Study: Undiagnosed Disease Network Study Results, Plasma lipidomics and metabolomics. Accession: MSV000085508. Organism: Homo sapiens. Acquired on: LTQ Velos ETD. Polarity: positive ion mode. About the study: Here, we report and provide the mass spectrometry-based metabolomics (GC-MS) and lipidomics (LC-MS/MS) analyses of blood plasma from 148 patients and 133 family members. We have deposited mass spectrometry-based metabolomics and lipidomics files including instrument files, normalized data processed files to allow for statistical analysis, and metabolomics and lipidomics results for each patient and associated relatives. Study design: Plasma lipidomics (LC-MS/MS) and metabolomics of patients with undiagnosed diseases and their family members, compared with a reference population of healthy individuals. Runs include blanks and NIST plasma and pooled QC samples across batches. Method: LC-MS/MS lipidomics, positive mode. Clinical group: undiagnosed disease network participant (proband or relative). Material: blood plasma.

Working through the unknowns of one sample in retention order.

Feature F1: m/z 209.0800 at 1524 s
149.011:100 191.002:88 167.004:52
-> Ion formula C11H13O4+; adduct and structure open. This scan alone may not settle the call. Much of the strong signal is not assigned to this ion.

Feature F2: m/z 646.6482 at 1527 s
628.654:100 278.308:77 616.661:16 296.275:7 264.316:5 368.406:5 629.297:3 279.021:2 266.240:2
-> Ion formula C43H84NO2+; adduct and structure open. This scan alone may not settle the call. Much of the strong signal is not assigned to this ion.

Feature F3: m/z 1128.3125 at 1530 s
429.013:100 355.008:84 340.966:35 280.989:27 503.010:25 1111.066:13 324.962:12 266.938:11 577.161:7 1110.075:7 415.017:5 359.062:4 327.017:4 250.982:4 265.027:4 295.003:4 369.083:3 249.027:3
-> Reads as siloxane background ion. This scan alone may not settle the call.

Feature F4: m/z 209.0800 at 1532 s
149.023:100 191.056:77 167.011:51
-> Ion formula probably C11H13O4+. This scan alone may not settle the call. Much of the strong signal is not assigned to this ion.

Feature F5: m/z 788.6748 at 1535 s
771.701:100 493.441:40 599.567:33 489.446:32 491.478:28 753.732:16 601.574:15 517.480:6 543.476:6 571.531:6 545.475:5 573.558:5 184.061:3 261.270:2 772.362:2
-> Ion formula probably C49H90NO6+. This scan alone may not settle the call. Much of the strong signal is not assigned to this ion.

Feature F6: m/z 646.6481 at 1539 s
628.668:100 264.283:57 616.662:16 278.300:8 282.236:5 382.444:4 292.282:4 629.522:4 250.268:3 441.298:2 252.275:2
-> Ion formula probably C43H84NO2+. This scan alone may not settle the call. Much of the strong signal is not assigned to this ion.

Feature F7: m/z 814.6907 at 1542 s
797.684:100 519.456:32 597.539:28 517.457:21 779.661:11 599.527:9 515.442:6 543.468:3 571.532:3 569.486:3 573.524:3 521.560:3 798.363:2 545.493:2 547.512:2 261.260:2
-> Ion formula probably C51H92NO6+.

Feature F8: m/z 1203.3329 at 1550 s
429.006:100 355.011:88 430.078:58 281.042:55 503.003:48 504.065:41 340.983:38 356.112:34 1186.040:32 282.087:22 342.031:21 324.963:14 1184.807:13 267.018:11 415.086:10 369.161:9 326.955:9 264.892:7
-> Reads as siloxane background ion. This scan alone may not settle the call.

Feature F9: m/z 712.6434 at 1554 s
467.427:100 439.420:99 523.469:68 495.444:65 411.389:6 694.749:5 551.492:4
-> Ion formula C43H86NO6+; adduct and structure open.

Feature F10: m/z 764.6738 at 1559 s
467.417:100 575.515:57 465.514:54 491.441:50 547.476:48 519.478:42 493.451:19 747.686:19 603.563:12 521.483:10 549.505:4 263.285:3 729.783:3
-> Ion formula C47H90NO6+; adduct and structure open.

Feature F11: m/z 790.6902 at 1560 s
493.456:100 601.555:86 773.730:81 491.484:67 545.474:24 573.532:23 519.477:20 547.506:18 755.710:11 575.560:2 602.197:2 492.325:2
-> Ion formula C49H92NO6+; adduct and structure open. This scan alone may not settle the call.

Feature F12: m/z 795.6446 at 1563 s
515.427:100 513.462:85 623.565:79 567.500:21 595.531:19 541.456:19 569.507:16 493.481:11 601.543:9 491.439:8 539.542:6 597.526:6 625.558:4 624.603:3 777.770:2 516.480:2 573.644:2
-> Ion formula probably C49H88NaO6+. This scan alone may not settle the call.

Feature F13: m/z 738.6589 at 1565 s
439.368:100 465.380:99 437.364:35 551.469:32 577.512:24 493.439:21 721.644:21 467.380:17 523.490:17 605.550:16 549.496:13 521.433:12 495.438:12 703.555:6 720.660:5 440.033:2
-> Ion formula C45H88NO6+; adduct and structure open.

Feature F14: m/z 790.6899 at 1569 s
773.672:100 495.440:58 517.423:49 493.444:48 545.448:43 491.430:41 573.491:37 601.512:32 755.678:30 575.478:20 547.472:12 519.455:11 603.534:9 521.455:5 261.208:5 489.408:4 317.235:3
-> Ion formula C49H92NO6+; adduct and structure open.

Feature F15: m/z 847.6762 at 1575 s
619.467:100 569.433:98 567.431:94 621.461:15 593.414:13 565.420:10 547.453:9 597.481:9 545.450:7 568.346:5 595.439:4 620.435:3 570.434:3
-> Ion formula C53H92NaO6+; adduct and structure open. This scan alone may not settle the call.

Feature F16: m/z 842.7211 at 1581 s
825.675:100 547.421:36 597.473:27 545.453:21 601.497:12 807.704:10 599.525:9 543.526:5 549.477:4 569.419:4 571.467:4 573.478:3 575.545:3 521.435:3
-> Ion formula C53H96NO6+; adduct and structure open. Much of the strong signal is not assigned to this ion.

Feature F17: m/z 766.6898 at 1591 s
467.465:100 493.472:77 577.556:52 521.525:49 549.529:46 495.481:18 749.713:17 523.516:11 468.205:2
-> Ion formula C47H92NO6+; adduct and structure open. This scan alone may not settle the call.

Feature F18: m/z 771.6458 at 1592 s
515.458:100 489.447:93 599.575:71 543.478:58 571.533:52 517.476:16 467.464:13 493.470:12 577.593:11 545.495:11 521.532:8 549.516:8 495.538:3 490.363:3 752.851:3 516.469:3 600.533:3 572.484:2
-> Ion formula C47H88NaO6+; adduct and structure open. This scan alone may not settle the call.

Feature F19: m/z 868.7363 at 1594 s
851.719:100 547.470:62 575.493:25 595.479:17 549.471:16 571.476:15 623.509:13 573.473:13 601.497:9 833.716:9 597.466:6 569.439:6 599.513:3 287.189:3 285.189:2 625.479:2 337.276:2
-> Ion formula C55H98NO6+; adduct and structure open.

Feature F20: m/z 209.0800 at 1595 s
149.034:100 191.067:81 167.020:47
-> Ion formula probably C11H13O4+. This scan alone may not settle the call. Much of the strong signal is not assigned to this ion.

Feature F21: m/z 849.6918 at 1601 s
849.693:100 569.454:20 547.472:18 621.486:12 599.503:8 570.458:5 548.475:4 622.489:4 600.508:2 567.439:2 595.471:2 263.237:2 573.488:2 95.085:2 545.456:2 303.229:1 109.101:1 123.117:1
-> Ion formula probably C53H94NaO6+.

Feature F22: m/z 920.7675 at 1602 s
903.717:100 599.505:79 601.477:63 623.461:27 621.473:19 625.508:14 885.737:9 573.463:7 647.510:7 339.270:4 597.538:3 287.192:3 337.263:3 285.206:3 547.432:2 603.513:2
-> Ion formula C59H102NO6+; adduct and structure open. Much of the strong signal is not assigned to this ion.

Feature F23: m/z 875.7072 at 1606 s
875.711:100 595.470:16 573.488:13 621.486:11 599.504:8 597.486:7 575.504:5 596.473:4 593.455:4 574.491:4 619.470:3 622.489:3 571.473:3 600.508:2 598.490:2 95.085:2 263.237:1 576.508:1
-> Ion formula probably C55H96NaO6+.

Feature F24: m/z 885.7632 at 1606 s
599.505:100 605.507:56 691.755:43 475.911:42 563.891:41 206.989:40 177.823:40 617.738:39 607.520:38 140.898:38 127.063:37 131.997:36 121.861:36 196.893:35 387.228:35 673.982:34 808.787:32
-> Ion formula C55H101N2O6+; adduct and structure open. This ion alone may not settle the call.

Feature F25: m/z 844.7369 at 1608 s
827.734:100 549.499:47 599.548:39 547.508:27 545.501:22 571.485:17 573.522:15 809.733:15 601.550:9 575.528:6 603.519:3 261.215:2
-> Ion formula C53H98NO6+; adduct and structure open. Class: Glycerolipids. This scan alone may not settle the call.
